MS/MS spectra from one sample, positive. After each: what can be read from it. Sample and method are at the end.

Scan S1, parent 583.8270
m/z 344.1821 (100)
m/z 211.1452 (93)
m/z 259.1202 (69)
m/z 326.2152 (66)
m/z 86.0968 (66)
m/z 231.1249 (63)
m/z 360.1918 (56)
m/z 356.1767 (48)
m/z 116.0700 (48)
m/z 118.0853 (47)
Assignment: By mass alone: 118.0853 C5H12NO2+, 116.0700 C5H10NO2+, 86.0968 C5H12N+. Commonly read as 86.0968 (leucine or isoleucine immonium), though other structures fit. Eluted at 3.1 min.

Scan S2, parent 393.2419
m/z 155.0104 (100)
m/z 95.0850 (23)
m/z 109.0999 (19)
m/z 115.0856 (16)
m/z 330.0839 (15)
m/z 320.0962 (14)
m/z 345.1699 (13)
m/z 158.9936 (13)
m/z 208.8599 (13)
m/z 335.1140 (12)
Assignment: By mass alone: 115.0856 C5H11N2O+. Eluted at 5.5 min.

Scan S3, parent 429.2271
m/z 257.2126 (100) C15H29O3+
m/z 258.2184 (17)
m/z 133.0674 (10)
m/z 414.3094 (8)
m/z 95.0858 (8) C7H11+
m/z 96.0858 (8)
m/z 236.9866 (7)
m/z 370.0986 (7)
m/z 210.9598 (6)
m/z 298.0403 (6)
Assignment: Ion formula probably C18H38O9P+. A better scan would help confirm this. Confidence 0.75. Eluted at 3.6 min.

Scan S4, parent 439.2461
m/z 285.2426 (100) C17H33O3+
m/z 155.0121 (74)
m/z 299.2618 (19)
m/z 211.2122 (16)
m/z 81.0703 (14) C6H9+
m/z 286.2466 (14)
m/z 421.2389 (11)
m/z 365.2057 (10) C17H34O6P+ (C3H6O2 lost)
m/z 98.9810 (9)
m/z 422.2328 (6)
Assignment: Ion formula probably C20H40O8P+. Class: Glycerophospholipids. Confidence 0.75. Eluted at 4.4 min.

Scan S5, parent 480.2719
m/z 339.2536 (100) C20H35O4+
m/z 340.2571 (28)
m/z 311.2592 (15) C19H35O3+
m/z 237.2203 (9) C16H29O+
m/z 81.0709 (7) C6H9+
m/z 337.2708 (7)
m/z 83.0870 (6)
m/z 95.0853 (5) C7H11+
m/z 339.2162 (4) C19H31O5+
m/z 211.1413 (4)
Assignment: Ion formula probably C22H43NO8P+. Confidence 0.85. Eluted at 4.5 min.

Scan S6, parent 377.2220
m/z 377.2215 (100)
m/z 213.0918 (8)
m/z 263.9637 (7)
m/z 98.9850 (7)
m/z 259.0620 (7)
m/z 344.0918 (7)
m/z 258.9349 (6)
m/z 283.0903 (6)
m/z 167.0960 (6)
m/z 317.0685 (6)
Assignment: Ion formula probably C22H30N2NaO2+. This ion alone may not settle the call. Eluted at 3.8 min.

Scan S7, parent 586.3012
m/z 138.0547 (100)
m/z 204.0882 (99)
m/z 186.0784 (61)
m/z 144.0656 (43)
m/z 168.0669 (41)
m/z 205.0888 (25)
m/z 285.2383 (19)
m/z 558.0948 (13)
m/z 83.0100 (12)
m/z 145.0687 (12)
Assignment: Ion formula probably C32H44NO9+. Eluted at 4.2 min.

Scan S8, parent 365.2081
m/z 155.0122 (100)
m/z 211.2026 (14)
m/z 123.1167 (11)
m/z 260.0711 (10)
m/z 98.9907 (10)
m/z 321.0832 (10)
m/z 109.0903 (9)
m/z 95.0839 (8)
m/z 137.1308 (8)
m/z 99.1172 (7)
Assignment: Ion formula probably C17H34O6P+. Eluted at 4.6 min.

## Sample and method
Organism listed for the study: Homo sapiens
Acquired on: maXis
Sample metadata: material: culture supernatant; setting: anaerobic; extract: SPE, 100% methanol elution; method: C18 reverse phase, positive ESI, maXis Impact HD; medium: reinforced clostridial medium; strain: Fusobacterium periodonticum 1 A 54/D10
Dataset: HMP cultures full set
MassIVE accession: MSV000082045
